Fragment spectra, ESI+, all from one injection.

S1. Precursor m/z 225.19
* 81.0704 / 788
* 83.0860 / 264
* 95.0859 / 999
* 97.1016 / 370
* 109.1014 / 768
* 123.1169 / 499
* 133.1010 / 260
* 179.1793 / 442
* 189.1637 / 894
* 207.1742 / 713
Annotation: No confident formula. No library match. Observed at 6.4 min.

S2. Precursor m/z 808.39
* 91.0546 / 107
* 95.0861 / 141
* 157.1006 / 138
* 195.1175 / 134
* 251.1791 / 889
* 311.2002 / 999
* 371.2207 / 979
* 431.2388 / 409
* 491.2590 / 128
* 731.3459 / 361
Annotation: Fragments with one fitting formula: 157.1006 C12H13+, 95.0861 C7H11+, 91.0546 C7H7+. No confident formula. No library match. Observed at 6.2 min.

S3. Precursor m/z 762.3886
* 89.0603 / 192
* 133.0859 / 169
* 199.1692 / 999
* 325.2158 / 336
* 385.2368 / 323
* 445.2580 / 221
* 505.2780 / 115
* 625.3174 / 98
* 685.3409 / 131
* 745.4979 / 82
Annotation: Fragments with one fitting formula: 89.0603 C4H9O2+. Commonly read as 89.0603 (polyethylene glycol unit), though other structures fit. No confident formula. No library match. Observed at 6.5 min.

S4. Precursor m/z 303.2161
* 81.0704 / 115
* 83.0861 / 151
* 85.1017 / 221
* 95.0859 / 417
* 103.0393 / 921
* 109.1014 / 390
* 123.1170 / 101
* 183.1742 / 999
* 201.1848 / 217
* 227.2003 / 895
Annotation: Fragments with one fitting formula: 123.1170 C9H15+, 109.1014 C8H13+, 103.0393 C4H7O3+, 95.0859 C7H11+, 85.1017 C6H13+, 83.0861 C6H11+, 81.0704 C6H9+. No confident formula. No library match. Observed at 7.0 min.

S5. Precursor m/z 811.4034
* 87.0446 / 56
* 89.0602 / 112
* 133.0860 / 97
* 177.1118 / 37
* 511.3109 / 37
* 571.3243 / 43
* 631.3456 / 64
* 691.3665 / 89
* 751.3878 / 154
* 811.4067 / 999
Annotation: Fragments with one fitting formula: 89.0602 C4H9O2+, 87.0446 C4H7O2+. Commonly read as 89.0602 (polyethylene glycol unit), though other structures fit. No confident formula. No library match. Observed at 7.3 min.

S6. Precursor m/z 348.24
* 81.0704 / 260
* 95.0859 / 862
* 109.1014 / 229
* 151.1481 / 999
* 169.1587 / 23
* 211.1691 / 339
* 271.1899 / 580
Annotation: Fragments with one fitting formula: 151.1481 C11H19+, 109.1014 C8H13+, 95.0859 C7H11+, 81.0704 C6H9+. No confident formula. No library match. Observed at 6.4 min.

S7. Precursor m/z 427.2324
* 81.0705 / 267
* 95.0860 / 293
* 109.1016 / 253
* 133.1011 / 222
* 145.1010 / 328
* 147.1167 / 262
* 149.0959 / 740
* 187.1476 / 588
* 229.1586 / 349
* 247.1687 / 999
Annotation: Fragments with one fitting formula: 147.1167 C11H15+, 145.1010 C11H13+, 109.1016 C8H13+, 95.0860 C7H11+, 81.0705 C6H9+. No confident formula. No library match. Observed at 6.2 min.

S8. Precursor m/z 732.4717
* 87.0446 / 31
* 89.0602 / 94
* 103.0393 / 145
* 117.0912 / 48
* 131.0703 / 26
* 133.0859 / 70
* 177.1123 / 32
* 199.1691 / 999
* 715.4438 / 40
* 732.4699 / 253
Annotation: Fragments with one fitting formula: 103.0393 C4H7O3+, 89.0602 C4H9O2+. No confident formula. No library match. Observed at 6.3 min.

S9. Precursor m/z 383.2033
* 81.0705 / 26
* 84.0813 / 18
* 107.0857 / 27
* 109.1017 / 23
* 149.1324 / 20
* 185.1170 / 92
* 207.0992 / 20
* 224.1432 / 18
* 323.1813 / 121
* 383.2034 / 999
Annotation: Fragments with one fitting formula: 149.1324 C11H17+, 109.1017 C8H13+, 107.0857 C8H11+, 84.0813 C5H10N+, 81.0705 C6H9+. No confident formula. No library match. Observed at 6.2 min.

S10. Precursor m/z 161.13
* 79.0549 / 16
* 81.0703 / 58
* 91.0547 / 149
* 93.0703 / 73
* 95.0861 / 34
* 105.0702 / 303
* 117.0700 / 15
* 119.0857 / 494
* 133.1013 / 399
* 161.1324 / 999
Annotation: Fragments with one fitting formula: 95.0861 C7H11+, 81.0703 C6H9+. No confident formula. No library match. Observed at 6.4 min.

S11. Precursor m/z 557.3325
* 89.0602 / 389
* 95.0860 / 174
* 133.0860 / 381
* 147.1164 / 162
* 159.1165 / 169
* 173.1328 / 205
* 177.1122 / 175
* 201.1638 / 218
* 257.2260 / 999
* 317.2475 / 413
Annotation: Fragments with one fitting formula: 173.1328 C13H17+, 159.1165 C12H15+, 147.1164 C11H15+, 95.0860 C7H11+, 89.0602 C4H9O2+. Commonly read as 89.0602 (polyethylene glycol unit), though other structures fit. No confident formula. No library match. Observed at 7.3 min.

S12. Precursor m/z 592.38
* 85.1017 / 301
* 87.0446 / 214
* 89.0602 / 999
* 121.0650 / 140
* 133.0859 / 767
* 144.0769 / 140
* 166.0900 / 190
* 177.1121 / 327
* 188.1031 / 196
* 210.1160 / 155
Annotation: Fragments with one fitting formula: 144.0769 C5H10N3O2+, 121.0650 C8H9O+, 89.0602 C4H9O2+, 87.0446 C4H7O2+, 85.1017 C6H13+. Commonly read as 89.0602 (polyethylene glycol unit), though other structures fit. No confident formula. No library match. Observed at 6.7 min.

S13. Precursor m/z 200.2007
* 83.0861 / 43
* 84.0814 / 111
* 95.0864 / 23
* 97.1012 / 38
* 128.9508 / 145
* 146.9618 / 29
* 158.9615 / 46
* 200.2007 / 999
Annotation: Fragments with one fitting formula: 97.1012 C7H13+, 84.0814 C5H10N+, 83.0861 C6H11+. Commonly read as 84.0814 (lysine or pipecolate immonium), though other structures fit. No confident formula. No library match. Observed at 7.3 min.

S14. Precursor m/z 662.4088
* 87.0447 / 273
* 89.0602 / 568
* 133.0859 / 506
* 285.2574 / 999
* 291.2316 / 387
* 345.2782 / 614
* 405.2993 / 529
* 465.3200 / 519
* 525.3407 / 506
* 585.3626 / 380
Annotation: Fragments with one fitting formula: 89.0602 C4H9O2+, 87.0447 C4H7O2+. Commonly read as 89.0602 (polyethylene glycol unit), though other structures fit. No confident formula. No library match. Observed at 7.5 min.

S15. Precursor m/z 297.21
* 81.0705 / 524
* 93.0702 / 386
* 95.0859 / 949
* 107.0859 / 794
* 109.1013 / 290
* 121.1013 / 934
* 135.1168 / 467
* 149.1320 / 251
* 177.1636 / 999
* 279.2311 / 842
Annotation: Fragments with one fitting formula: 149.1320 C11H17+, 135.1168 C10H15+, 121.1013 C9H13+, 109.1013 C8H13+, 107.0859 C8H11+, 95.0859 C7H11+, 93.0702 C7H9+, 81.0705 C6H9+. No confident formula. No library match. Observed at 6.5 min.

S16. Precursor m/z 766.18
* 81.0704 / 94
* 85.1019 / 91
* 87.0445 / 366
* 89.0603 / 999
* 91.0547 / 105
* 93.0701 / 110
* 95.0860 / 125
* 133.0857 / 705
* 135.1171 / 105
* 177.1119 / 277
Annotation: Fragments with one fitting formula: 135.1171 C10H15+, 95.0860 C7H11+, 93.0701 C7H9+, 91.0547 C7H7+, 89.0603 C4H9O2+, 87.0445 C4H7O2+, 85.1019 C6H13+, 81.0704 C6H9+. Commonly read as 89.0603 (polyethylene glycol unit), though other structures fit. No confident formula. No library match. Observed at 7.7 min.

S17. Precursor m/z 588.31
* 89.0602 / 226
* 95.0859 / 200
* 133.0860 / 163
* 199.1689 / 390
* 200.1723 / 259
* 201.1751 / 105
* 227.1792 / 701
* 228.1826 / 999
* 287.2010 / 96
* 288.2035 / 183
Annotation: Fragments with one fitting formula: 95.0859 C7H11+, 89.0602 C4H9O2+. Commonly read as 89.0602 (polyethylene glycol unit), though other structures fit. No confident formula. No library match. Observed at 6.5 min.

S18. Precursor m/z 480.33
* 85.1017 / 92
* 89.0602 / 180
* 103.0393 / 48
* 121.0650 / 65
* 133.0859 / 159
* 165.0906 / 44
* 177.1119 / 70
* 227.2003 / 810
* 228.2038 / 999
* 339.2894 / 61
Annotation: Fragments with one fitting formula: 121.0650 C8H9O+, 89.0602 C4H9O2+, 85.1017 C6H13+. Commonly read as 89.0602 (polyethylene glycol unit), though other structures fit. No confident formula. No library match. Observed at 7.1 min.

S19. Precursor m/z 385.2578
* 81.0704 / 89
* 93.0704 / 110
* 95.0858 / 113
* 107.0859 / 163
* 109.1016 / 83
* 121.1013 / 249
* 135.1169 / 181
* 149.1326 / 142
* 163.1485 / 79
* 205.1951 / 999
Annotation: Fragments with one fitting formula: 163.1485 C12H19+, 149.1326 C11H17+, 135.1169 C10H15+, 121.1013 C9H13+, 109.1016 C8H13+, 107.0859 C8H11+, 95.0858 C7H11+, 93.0704 C7H9+, 81.0704 C6H9+. No confident formula. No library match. Observed at 7.3 min.

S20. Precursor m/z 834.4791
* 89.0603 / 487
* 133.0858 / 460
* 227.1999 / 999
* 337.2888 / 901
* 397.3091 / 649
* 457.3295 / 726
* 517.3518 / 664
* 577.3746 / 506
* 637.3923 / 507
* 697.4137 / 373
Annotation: Fragments with one fitting formula: 89.0603 C4H9O2+. Commonly read as 89.0603 (polyethylene glycol unit), though other structures fit. No confident formula. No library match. Observed at 7.5 min.

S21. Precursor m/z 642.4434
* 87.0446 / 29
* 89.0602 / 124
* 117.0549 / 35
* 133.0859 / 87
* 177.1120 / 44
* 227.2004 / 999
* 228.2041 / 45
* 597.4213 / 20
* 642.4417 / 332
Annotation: Fragments with one fitting formula: 89.0602 C4H9O2+. No confident formula. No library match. Observed at 7.4 min.

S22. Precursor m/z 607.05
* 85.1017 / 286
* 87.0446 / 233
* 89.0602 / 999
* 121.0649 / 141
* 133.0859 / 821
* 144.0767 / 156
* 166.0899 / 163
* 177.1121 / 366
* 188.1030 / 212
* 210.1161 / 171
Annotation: Fragments with one fitting formula: 144.0767 C5H10N3O2+, 121.0649 C8H9O+, 89.0602 C4H9O2+, 87.0446 C4H7O2+, 85.1017 C6H13+. Commonly read as 89.0602 (polyethylene glycol unit), though other structures fit. No confident formula. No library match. Observed at 6.7 min.

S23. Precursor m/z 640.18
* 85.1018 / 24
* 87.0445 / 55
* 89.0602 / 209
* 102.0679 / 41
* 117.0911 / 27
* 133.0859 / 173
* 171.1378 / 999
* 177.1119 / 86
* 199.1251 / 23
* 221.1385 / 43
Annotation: Fragments with one fitting formula: 89.0602 C4H9O2+, 87.0445 C4H7O2+. Commonly read as 89.0602 (polyethylene glycol unit), though other structures fit. No confident formula. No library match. Observed at 7.8 min.

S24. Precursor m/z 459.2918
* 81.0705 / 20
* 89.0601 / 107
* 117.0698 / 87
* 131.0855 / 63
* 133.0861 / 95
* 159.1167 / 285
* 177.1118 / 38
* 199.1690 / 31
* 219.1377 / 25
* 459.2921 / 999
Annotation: Fragments with one fitting formula: 159.1167 C12H15+, 131.0855 C10H11+, 117.0698 C9H9+, 89.0601 C4H9O2+, 81.0705 C6H9+. Commonly read as 89.0601 (polyethylene glycol unit), though other structures fit. No confident formula. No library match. Observed at 6.5 min.

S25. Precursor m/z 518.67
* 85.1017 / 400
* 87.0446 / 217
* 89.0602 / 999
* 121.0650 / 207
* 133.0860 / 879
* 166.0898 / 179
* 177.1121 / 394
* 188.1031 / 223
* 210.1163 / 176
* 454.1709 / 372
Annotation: Fragments with one fitting formula: 121.0650 C8H9O+, 89.0602 C4H9O2+, 87.0446 C4H7O2+, 85.1017 C6H13+. Commonly read as 89.0602 (polyethylene glycol unit), though other structures fit. No confident formula. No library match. Observed at 6.9 min.

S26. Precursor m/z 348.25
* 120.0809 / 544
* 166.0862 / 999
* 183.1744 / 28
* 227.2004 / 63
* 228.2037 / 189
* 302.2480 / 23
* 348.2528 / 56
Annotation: Fragments with one fitting formula: 120.0809 C8H10N+. Commonly read as 120.0809 (phenylalanine immonium), though other structures fit. No confident formula. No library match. Observed at 7.1 min.

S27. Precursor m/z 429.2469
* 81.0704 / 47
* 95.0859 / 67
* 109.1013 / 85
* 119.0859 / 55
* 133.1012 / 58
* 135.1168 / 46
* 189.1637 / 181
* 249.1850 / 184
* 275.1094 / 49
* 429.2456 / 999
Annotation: Fragments with one fitting formula: 135.1168 C10H15+, 119.0859 C9H11+, 109.1013 C8H13+, 95.0859 C7H11+, 81.0704 C6H9+. No confident formula. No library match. Observed at 6.5 min.

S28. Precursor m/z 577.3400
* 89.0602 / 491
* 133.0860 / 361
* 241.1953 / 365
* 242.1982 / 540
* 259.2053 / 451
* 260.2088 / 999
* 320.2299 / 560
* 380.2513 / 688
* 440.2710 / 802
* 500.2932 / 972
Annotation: Fragments with one fitting formula: 89.0602 C4H9O2+. Commonly read as 89.0602 (polyethylene glycol unit), though other structures fit. No confident formula. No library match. Observed at 6.2 min.

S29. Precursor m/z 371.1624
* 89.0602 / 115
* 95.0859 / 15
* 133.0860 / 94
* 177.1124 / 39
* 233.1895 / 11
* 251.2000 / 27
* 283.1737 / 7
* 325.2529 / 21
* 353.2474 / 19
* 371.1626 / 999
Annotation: Fragments with one fitting formula: 95.0859 C7H11+, 89.0602 C4H9O2+. Commonly read as 89.0602 (polyethylene glycol unit), though other structures fit. No confident formula. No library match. Observed at 6.5 min.

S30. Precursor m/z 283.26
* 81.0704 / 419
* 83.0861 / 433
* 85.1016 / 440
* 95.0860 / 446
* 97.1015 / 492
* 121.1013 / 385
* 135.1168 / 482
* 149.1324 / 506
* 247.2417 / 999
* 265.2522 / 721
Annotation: Fragments with one fitting formula: 83.0861 C6H11+, 81.0704 C6H9+. No confident formula. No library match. Observed at 7.1 min.

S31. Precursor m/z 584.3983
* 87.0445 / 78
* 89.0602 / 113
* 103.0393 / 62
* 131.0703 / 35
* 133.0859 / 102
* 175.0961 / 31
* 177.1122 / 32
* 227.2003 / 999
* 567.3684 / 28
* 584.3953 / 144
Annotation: Fragments with one fitting formula: 103.0393 C4H7O3+, 89.0602 C4H9O2+, 87.0445 C4H7O2+. No confident formula. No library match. Observed at 7.2 min.

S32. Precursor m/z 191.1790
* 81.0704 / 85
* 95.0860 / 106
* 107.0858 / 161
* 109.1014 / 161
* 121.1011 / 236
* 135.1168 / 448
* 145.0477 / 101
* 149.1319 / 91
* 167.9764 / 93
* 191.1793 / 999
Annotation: Fragments with one fitting formula: 149.1319 C11H17+, 135.1168 C10H15+, 121.1011 C9H13+, 109.1014 C8H13+, 107.0858 C8H11+, 95.0860 C7H11+, 81.0704 C6H9+. No confident formula. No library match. Observed at 6.1 min.

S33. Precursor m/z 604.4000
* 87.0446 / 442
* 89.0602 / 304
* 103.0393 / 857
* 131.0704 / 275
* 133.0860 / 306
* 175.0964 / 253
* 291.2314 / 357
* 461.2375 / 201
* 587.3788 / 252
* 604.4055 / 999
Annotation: Fragments with one fitting formula: 131.0704 C6H11O3+, 103.0393 C4H7O3+, 89.0602 C4H9O2+, 87.0446 C4H7O2+. Commonly read as 89.0602 (polyethylene glycol unit), though other structures fit. No confident formula. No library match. Observed at 7.1 min.

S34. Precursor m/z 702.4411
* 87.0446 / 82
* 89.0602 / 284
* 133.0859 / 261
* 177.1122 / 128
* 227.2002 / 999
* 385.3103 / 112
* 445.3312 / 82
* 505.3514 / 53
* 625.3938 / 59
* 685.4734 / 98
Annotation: Fragments with one fitting formula: 89.0602 C4H9O2+, 87.0446 C4H7O2+. Commonly read as 89.0602 (polyethylene glycol unit), though other structures fit. No confident formula. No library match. Observed at 7.8 min.

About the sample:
Species: Homo sapiens
Instrument: Q Exactive
Method: Q Exactive
Material: feces
Title: AMG SeedGrant
Tags: fecal, American gut, uk gut
